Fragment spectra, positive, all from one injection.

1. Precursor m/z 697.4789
(571.472,100);(572.478,40);(313.275,38) = C19H37O3+;(259.207,32) = C18H27O+;(315.235,21) = C21H31O2+;(241.196,19) = C18H25+;(597.484,17);(183.042,16) = C5H12O5P+;(314.277,12);(161.133,11) = C12H17+;(573.483,10);(109.103,8);(133.103,7) = C10H13+;(333.246,7) = C21H33O3+;(316.236,7);(147.116,7) = C11H15+;(175.151,7) = C13H19+;(155.013,6)
Call: Ion C39H70O8P+, likely [M+H]+ of C39H69O8P; structure open. Class: Glycerophospholipids. RT 679 s.
Chance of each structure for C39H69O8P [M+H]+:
  30% CCC=CCC=CCC=CCC=CCCCCC(=O)OC(COC(=O)CCCCCCCCCCCCCCC)COP(=O)(O)OCC
  3% CCC=CCC=CCC=CCC=CCCCCC(=O)OCC(COP(=O)(O)OCC)OC(=O)CCCCCCCCCCCCCCC (in silico)
  67% something else

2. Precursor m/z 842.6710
(662.609,100) = C42H80NO4+;(680.620,61) = C42H82NO5+;(663.614,53) = C46H79O2+;(839.641,42);(681.623,33) = C46H81O3+;(280.265,33) = C18H34NO+;(262.254,20) = C18H32N+;(838.640,19);(644.596,18) = C42H78NO3+;(840.648,17);(298.276,16) = C18H36NO2+;(664.616,12);(645.607,9);(424.380,9) = C26H50NO3+;(281.267,7);(316.288,6) = C18H38NO3+;(263.240,6) = C18H31O+;(682.628,6)
Call: Tentatively the lipid HexCer 42:2;O4 (C48H91NO10, [M+H]+). RT 679 s.

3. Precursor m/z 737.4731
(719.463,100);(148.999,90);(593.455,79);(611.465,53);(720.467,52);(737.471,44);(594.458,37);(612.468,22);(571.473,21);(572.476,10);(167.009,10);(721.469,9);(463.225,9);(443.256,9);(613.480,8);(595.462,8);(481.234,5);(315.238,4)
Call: Precursor loses H2O to 719.463. Ranked ion formulas (unconfirmed): C36H70N2O11P+ 0.25; C43H65N2O8+ 0.16. RT 680 s.

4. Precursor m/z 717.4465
(619.472,100) = C39H64NaO4+ (H3PO4 lost);(597.491,69) = C37H66NaO4+;(717.452,50) = C39H67NaO8P+ (precursor);(149.000,43);(620.473,38);(595.471,37) = C37H64NaO4+;(120.966,26);(617.458,26);(573.490,25);(715.430,19);(277.185,19);(596.478,19);(598.490,18);(589.451,17);(621.476,15);(599.500,12);(574.507,10);(618.464,9)
Call: Ion C39H67NaO8P+, likely [M+Na]+ of C39H67O8P; structure open. Class: Glycerophospholipids. RT 682 s.

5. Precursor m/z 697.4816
(571.473,100) = C37H63O4+;(313.276,42) = C19H37O3+;(572.477,37);(259.206,26) = C18H27O+;(315.232,26) = C21H31O2+;(597.487,25) = C39H65O4+ (H5O4P lost);(241.197,16) = C18H25+;(183.045,15) = C12H7O2+;(161.135,12) = C12H17+;(573.486,12);(260.214,11);(314.284,11);(239.239,10) = C16H31O+;(598.492,10);(333.245,9) = C21H33O3+;(159.115,9);(135.119,9) = C10H15+;(173.132,8) = C13H17+
Call: Ion C39H70O8P+, likely [M+H]+ of C39H69O8P; structure open. Class: Glycerophospholipids. RT 683 s.
Chance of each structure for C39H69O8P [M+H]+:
  30% CCC=CCC=CCC=CCC=CCCCCC(=O)OC(COC(=O)CCCCCCCCCCCCCCC)COP(=O)(O)OCC
  3% CCC=CCC=CCC=CCC=CCCCCC(=O)OCC(COP(=O)(O)OCC)OC(=O)CCCCCCCCCCCCCCC (in silico)
  67% something else

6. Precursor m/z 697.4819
(571.474,100) = C37H63O4+;(597.486,90) = C39H65O4+ (H5O4P lost);(572.478,48);(313.273,40) = C19H37O3+;(259.206,36) = C18H27O+;(573.486,27);(598.490,23);(261.226,19);(241.196,19) = C18H25+;(183.043,18) = C5H12O5P+;(333.244,15) = C21H33O3+;(315.235,13) = C21H31O2+;(147.121,13);(161.134,11) = C12H17+;(263.231,11);(314.276,10);(316.235,10);(149.130,10)
Call: Ion formula probably C39H70O8P+. Another ion of the same compound would help confirm this. RT 687 s.

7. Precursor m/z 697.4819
(571.474,100) = C37H63O4+;(597.490,99) = C39H65O4+ (H5O4P lost);(572.476,39);(598.492,38);(313.275,38) = C19H37O3+;(259.205,25) = C18H27O+;(241.195,23) = C18H25+;(573.483,23);(315.232,20) = C21H31O2+;(261.224,18) = C18H29O+;(155.013,16);(161.135,16);(333.243,14) = C21H33O3+;(133.104,14);(335.259,13) = C21H35O3+;(337.271,13);(135.116,13) = C10H15+;(183.045,11) = C12H7O2+
Call: Ion C39H70O8P+, likely [M+H]+ of C39H69O8P; structure open. Class: Glycerophospholipids. RT 688 s.
Chance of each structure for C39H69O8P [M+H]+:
  30% CCC=CCC=CCC=CCC=CCCCCC(=O)OC(COC(=O)CCCCCCCCCCCCCCC)COP(=O)(O)OCC
  3% CCC=CCC=CCC=CCC=CCCCCC(=O)OCC(COP(=O)(O)OCC)OC(=O)CCCCCCCCCCCCCCC (in silico)
  67% something else

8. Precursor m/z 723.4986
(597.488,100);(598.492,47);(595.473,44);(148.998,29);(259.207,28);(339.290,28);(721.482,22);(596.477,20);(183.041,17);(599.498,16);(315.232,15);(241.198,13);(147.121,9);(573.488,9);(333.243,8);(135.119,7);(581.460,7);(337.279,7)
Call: Ion C41H72O8P+, likely [M+H]+ of C41H71O8P; structure open. RT 695 s.

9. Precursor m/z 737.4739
(609.449,100);(735.457,82);(148.998,65) = C2H7NaO4P+;(610.453,49);(719.463,47) = C39H69NaO8P+ (H2O lost);(595.472,44);(593.455,38);(611.461,35) = C37H65NaO3P+;(737.466,27);(720.467,20);(613.481,16);(596.475,14);(594.461,13);(612.467,13);(627.461,12);(571.475,10);(721.469,10);(617.454,7)
Call: Ion formula probably C39H71NaO9P+. Another ion of the same compound would help confirm this. RT 698 s.

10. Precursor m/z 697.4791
(571.473,100);(597.488,62) = C39H65O4+ (H5O4P lost);(313.276,45) = C19H37O3+;(569.459,45);(572.475,43);(315.233,32) = C21H31O2+;(259.207,31) = C18H27O+;(573.494,30) = C37H65O4+;(570.461,23);(598.493,21);(261.224,19) = C18H29O+;(147.119,16);(333.245,16) = C21H33O3+;(183.043,16) = C5H12O5P+;(145.102,15) = C11H13+;(241.199,14);(335.261,13) = C21H35O3+;(135.118,13) = C10H15+
Call: Ion C39H70O8P+, likely [M+H]+ of C39H69O8P; structure open. Class: Glycerophospholipids. RT 698 s.
Chance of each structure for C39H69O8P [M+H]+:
  30% CCC=CCC=CCC=CCC=CCCCCC(=O)OC(COC(=O)CCCCCCCCCCCCCCC)COP(=O)(O)OCC
  3% CCC=CCC=CCC=CCC=CCCCCC(=O)OCC(COP(=O)(O)OCC)OC(=O)CCCCCCCCCCCCCCC (in silico)
  67% something else

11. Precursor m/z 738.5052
(617.455,100) = C34H66O7P+;(148.999,99);(595.473,89);(596.476,25);(465.241,16) = C25H38O6P+;(618.458,9);(721.479,9) = C41H70O8P+ (NH3 lost);(735.461,7);(261.223,6) = C18H29O+;(609.449,6);(335.261,6) = C21H35O3+;(167.009,6);(611.463,6);(121.103,5) = C9H13+;(635.463,5) = C34H68O8P+;(719.463,5);(613.480,5);(722.482,4)
Call: Ion formula probably C41H73NO8P+. RT 703 s.

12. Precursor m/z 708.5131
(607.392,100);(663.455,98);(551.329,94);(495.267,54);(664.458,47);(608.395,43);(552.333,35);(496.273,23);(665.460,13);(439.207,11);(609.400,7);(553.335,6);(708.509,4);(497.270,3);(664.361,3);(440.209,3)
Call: Precursor loses C2H7N to 663.455. Ranked ion formulas (unconfirmed): C37H76NO7P2+ 0.12. RT 705 s.

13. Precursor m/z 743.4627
(148.998,100) = C2H7NaO4P+;(743.463,88) = C41H69NaO8P+ (precursor);(617.455,82);(618.458,37);(595.473,31);(465.238,17);(596.476,14);(167.009,8) = C2H9NaO5P+;(619.461,8);(635.464,4);(466.243,4);(483.248,3);(597.482,3);(121.102,3);(261.222,3);(135.119,3)
Call: Tentatively CCC=CCC=CCC=CCCCCCCCC(=O)OCC(COP(=O)(O)OCC)OC(=O)CCCCCCCC=CCC=CCC=CCC or a related isomer (C41H69O8P, [M+Na]+). Class: Glycerophospholipids. RT 709 s.
Chance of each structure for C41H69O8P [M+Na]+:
  52% CCC=CCC=CCC=CCCCCCCCC(=O)OCC(COP(=O)(O)OCC)OC(=O)CCCCCCCC=CCC=CCC=CCC
  11% CCC=CCC=CCC=CCCCCCCCCCC(=O)OC(COC(=O)CCCCCC=CCC=CCC=CCC)COP(=O)(O)OCC
  37% something else

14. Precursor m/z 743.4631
(148.999,100) = C2H7NaO4P+;(743.463,86) = C41H69NaO8P+ (precursor);(617.455,82);(618.458,37);(595.473,28);(465.238,17);(596.476,14);(167.009,8) = C2H9NaO5P+;(619.461,7);(635.465,4);(483.249,4);(466.242,4);(121.102,4);(597.480,3)
Call: Tentatively CCC=CCC=CCC=CCCCCCCCC(=O)OCC(COP(=O)(O)OCC)OC(=O)CCCCCCCC=CCC=CCC=CCC or a related isomer (C41H69O8P, [M+Na]+). Class: Glycerophospholipids. RT 711 s.
Chance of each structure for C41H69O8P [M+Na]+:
  52% CCC=CCC=CCC=CCCCCCCCC(=O)OCC(COP(=O)(O)OCC)OC(=O)CCCCCCCC=CCC=CCC=CCC
  11% CCC=CCC=CCC=CCCCCCCCCCC(=O)OC(COC(=O)CCCCCC=CCC=CCC=CCC)COP(=O)(O)OCC
  37% something else

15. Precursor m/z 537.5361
(282.280,100) = C18H36NO+;(283.284,22);(299.307,21) = C18H39N2O+;(281.297,11) = C18H37N2+;(537.537,5) = C34H69N2O2+ (precursor);(300.313,4)
Call: Tentatively N-[2-(hexadecanoylamino)ethyl]hexadecanamide, CCCCCCCCCCCCCCCC(=O)NCCNC(=O)CCCCCCCCCCCCCCC or a related isomer (C34H68N2O2, [M+H]+). Class: Fatty Acyls. RT 718 s.
Chance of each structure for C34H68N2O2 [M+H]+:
  68% N-[2-(hexadecanoylamino)ethyl]hexadecanamide, CCCCCCCCCCCCCCCC(=O)NCCNC(=O)CCCCCCCCCCCCCCC
  32% something else

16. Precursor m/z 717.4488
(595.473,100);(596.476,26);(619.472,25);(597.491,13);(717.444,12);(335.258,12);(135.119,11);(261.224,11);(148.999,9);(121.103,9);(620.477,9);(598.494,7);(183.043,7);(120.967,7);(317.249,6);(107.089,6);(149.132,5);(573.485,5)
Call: Precursor loses H3PO4 to 619.472. Fragments with one fitting formula: 135.119 C10H15+, 121.103 C9H13+. RT 718 s.

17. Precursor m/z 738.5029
(148.998,100);(617.454,99) = C34H66O7P+;(595.472,75);(465.239,19) = C25H38O6P+;(596.475,18);(618.457,8);(635.462,8) = C34H68O8P+;(611.469,7);(167.010,7) = C4H8O5P+;(261.223,7) = C18H29O+;(135.117,5) = C10H15+;(121.101,4);(335.264,4);(483.245,3)
Call: Ion formula probably C41H73NO8P+. RT 736 s.

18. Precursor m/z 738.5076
(617.455,100) = C34H66O7P+;(148.999,82);(595.473,61);(596.477,16);(465.237,15);(618.457,8);(167.009,7);(635.467,7);(483.249,6) = C25H40O7P+;(261.222,5) = C18H29O+;(121.101,4);(597.478,3)
Call: Ion formula probably C41H73NO8P+. RT 756 s.

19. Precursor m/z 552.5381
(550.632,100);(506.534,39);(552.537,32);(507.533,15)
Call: Ion formula probably C35H70NO3+. RT 762 s.

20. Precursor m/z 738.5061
(617.455,100) = C34H66O7P+;(148.999,90);(595.475,56);(465.240,19) = C25H38O6P+;(596.477,14);(261.224,7) = C18H29O+;(618.458,7);(635.467,6);(611.463,5);(167.008,5);(121.102,4) = C9H13+;(135.119,4);(483.252,4)
Call: Ion formula probably C41H73NO8P+. RT 767 s.

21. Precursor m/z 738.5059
(617.455,100) = C34H66O7P+;(148.999,99) = C4H6O4P+;(595.473,66);(465.239,22) = C25H38O6P+;(596.476,14);(618.455,9);(167.009,8);(611.466,7);(635.464,7);(121.100,7) = C9H13+;(483.255,5) = C25H40O7P+;(261.221,4);(597.484,4);(135.116,3);(459.182,3);(617.355,3)
Call: Ion formula probably C41H73NO8P+. RT 771 s.

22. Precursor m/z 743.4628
(148.999,100) = C2H7NaO4P+;(743.463,69) = C41H69NaO8P+ (precursor);(617.455,62);(618.457,28);(619.469,24);(595.473,23);(465.239,16);(597.486,11);(596.476,11);(741.446,9);(620.475,8);(167.009,7) = C2H9NaO5P+;(466.242,5);(598.490,4);(121.102,3);(635.467,3);(483.250,3)
Call: Tentatively CCC=CCC=CCC=CCCCCCCCC(=O)OCC(COP(=O)(O)OCC)OC(=O)CCCCCCCC=CCC=CCC=CCC or a related isomer (C41H69O8P, [M+Na]+). Class: Glycerophospholipids. RT 773 s.
Chance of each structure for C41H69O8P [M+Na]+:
  51% CCC=CCC=CCC=CCCCCCCCC(=O)OCC(COP(=O)(O)OCC)OC(=O)CCCCCCCC=CCC=CCC=CCC
  11% CCC=CCC=CCC=CCCCCCCCCCC(=O)OC(COC(=O)CCCCCC=CCC=CCC=CCC)COP(=O)(O)OCC
  38% something else

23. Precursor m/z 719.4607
(148.998,100) = C2H7NaO4P+;(719.461,86) = C39H69NaO8P+ (precursor);(593.456,79);(595.472,73) = C37H64NaO4+;(597.486,41) = C37H66NaO4+;(596.478,28);(594.459,26);(619.470,25);(571.469,21);(261.223,17);(572.470,16);(717.446,16);(598.491,14);(167.008,13) = C2H9NaO5P+;(465.238,12);(575.500,12);(95.087,12) = C7H11+;(573.490,10)
Call: Ion C39H69NaO8P+, likely [M+Na]+ of C39H69O8P; structure open. Class: Glycerophospholipids. RT 773 s.
Chance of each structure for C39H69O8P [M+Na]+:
  30% CCC=CCC=CCC=CCCCCCCCC(=O)OC(COC(=O)CCCCCCCC=CCCCCCC)COP(=O)(O)OCC
  4% CCC=CCC=CCC=CCCCCCCCCCC(=O)OC(COC(=O)CCCCCCCC=CCCCC)COP(=O)(O)OCC
  4% CCC=CCC=CCC=CCCCCCCCC(=O)OCC(COP(=O)(O)OCC)OC(=O)CCCCCCCC=CCCCCCC (in silico)
  62% something else

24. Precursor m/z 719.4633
(148.998,100) = C2H7NaO4P+;(719.462,77) = C39H69NaO8P+ (precursor);(593.455,54);(595.470,39);(597.487,31) = C37H66NaO4+;(594.455,28);(571.473,23);(717.444,15);(596.474,15);(619.467,12);(572.480,9);(598.490,7);(716.436,7);(261.223,7);(167.010,7);(441.243,7);(335.262,6) = C21H35O3+;(135.119,5) = C10H15+
Call: Ion C39H69NaO8P+, likely [M+Na]+ of C39H69O8P; structure open. Class: Glycerophospholipids. RT 775 s.
Chance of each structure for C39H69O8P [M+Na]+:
  30% CCC=CCC=CCC=CCCCCCCCC(=O)OC(COC(=O)CCCCCCCC=CCCCCCC)COP(=O)(O)OCC
  4% CCC=CCC=CCC=CCCCCCCCCCC(=O)OC(COC(=O)CCCCCCCC=CCCCC)COP(=O)(O)OCC
  4% CCC=CCC=CCC=CCCCCCCCC(=O)OCC(COP(=O)(O)OCC)OC(=O)CCCCCCCC=CCCCCCC (in silico)
  62% something else

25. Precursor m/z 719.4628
(148.999,100) = C2H7NaO4P+;(719.462,73) = C39H69NaO8P+ (precursor);(593.455,49);(597.487,42) = C37H66NaO4+;(571.471,27);(594.458,26);(595.472,21) = C37H64NaO4+;(572.475,12);(619.472,12);(598.493,10);(716.435,9);(717.447,8);(261.223,7) = C18H29O+;(135.118,7) = C10H15+;(121.102,7) = C9H13+;(575.507,6);(596.469,6);(611.472,6)
Call: Ion C39H69NaO8P+, likely [M+Na]+ of C39H69O8P; structure open. Class: Glycerophospholipids. RT 780 s.
Chance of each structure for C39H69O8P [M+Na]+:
  30% CCC=CCC=CCC=CCCCCCCCC(=O)OC(COC(=O)CCCCCCCC=CCCCCCC)COP(=O)(O)OCC
  4% CCC=CCC=CCC=CCCCCCCCCCC(=O)OC(COC(=O)CCCCCCCC=CCCCC)COP(=O)(O)OCC
  4% CCC=CCC=CCC=CCCCCCCCC(=O)OCC(COP(=O)(O)OCC)OC(=O)CCCCCCCC=CCCCCCC (in silico)
  62% something else

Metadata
Source given for the study: food metagenome
Mass spectrometer: maXis
Study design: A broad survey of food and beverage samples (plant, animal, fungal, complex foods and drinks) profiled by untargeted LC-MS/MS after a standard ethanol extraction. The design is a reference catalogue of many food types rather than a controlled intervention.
This injection: extract: ethanol-water (19:1); method: C18 reverse phase UHPLC, ESI positive, Bruker maXis impact HD; material: Broccoli_raw; food category: food_source_plant; setting: solid material, frozen
Project: GFOP - Food - Beverage - Data set 1
Accession: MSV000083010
